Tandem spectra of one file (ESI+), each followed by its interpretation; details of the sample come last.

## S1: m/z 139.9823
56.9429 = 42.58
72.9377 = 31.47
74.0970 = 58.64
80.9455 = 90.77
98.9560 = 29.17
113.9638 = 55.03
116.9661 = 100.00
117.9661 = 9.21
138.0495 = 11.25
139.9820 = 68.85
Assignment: Likely inorganic or metal-containing ion. Estimated probability 0.80. tR 1.7 min.

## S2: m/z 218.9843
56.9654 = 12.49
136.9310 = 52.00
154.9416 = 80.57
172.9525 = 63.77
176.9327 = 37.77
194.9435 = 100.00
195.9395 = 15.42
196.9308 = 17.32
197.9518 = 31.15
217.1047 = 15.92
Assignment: Likely inorganic or metal-containing ion. Estimated probability 0.80. tR 1.7 min.

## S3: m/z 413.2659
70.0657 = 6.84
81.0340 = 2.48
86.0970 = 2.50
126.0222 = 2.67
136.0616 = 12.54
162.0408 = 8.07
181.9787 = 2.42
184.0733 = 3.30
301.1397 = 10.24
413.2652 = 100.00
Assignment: Low-mass fragments fit 86.0970 C5H12N+, 81.0340 C5H5O+, 70.0657 C4H8N+. tR 1.7 min.

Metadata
Organism or sample type: Mus musculus
Instrument: Q Exactive
Preparation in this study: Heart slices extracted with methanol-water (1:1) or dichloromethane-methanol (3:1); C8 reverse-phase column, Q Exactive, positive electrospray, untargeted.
Run details: extract: methanol-water (1:1); treatment: carnitine; latitude and longitude as deposited: 35.19 N, 97.44 W; method: C8 column, positive mode, Q Exactive; material: heart slices
Study: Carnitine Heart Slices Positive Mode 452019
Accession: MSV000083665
